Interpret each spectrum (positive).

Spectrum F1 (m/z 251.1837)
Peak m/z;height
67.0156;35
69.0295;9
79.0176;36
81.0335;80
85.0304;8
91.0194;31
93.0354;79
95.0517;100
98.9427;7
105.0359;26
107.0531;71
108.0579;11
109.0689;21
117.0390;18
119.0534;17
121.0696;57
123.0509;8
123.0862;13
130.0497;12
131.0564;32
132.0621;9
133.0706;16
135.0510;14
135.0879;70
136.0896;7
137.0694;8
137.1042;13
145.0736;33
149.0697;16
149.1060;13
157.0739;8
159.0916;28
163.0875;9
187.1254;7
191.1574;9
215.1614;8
No confident match or formula. Elutes at 6.0 min.

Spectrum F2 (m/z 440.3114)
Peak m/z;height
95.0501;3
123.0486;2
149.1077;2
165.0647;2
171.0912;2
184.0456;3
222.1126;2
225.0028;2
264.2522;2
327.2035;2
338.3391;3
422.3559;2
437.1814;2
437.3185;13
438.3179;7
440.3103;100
By mass alone: 171.0912 C11H11N2+, 149.1077 C9H13N2+. Elutes at 7.9 min.

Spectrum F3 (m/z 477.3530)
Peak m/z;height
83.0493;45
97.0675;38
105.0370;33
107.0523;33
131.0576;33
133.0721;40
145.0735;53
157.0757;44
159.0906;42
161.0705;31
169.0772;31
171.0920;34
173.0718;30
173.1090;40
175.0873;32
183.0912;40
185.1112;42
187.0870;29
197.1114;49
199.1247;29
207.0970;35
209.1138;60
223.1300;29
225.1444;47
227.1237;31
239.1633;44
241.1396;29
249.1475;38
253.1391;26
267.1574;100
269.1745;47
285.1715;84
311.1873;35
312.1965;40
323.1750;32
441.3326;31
By mass alone: 171.0920 C11H11N2+, 157.0757 C10H9N2+, 83.0493 C5H7O+. Elutes at 4.5 min.

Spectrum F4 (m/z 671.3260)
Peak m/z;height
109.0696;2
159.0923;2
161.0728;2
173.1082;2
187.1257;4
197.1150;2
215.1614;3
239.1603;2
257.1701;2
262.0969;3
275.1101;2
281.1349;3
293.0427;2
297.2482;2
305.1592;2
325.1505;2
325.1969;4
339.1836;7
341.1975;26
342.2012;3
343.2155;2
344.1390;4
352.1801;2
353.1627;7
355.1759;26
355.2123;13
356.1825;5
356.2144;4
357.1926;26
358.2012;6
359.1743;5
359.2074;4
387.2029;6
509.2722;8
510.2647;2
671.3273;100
Precursor loses C6H10O5 to 509.2722. By mass alone: 159.0923 C10H11N2+. Elutes at 4.1 min.

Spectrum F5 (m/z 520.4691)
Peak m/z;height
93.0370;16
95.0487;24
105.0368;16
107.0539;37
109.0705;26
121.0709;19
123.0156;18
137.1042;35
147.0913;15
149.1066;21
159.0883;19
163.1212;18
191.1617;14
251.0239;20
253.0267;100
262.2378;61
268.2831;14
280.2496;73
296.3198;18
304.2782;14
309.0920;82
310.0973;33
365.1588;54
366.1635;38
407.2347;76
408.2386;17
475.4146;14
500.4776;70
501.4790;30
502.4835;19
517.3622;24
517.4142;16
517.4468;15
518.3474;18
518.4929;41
By mass alone: 147.0913 C9H11N2+, 95.0487 C6H7O+. Elutes at 9.4 min.

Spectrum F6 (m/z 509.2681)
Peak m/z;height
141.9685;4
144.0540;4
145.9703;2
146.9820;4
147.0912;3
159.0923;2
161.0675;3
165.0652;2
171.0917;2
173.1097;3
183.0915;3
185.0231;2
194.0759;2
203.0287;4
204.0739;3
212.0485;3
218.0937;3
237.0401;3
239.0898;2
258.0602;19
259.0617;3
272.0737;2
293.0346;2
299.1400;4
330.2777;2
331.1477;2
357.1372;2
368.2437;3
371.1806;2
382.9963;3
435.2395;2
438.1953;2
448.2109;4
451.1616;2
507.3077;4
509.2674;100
By mass alone: 171.0917 C11H11N2+, 159.0923 C10H11N2+, 147.0912 C9H11N2+. Elutes at 4.4 min.

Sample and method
Organism: Sarcophyton glaucum
Mass spectrometer: maXis
Extract: dichloromethane-methanol (1:1)
Genotype: clade D
Latitude and longitude as deposited: 7.08 N, 134.26 E
Method: C18 reverse phase, ESI positive, maXis
Material: soft coral tissue, dried
Dataset: Sarcophyton coral samples from Palau
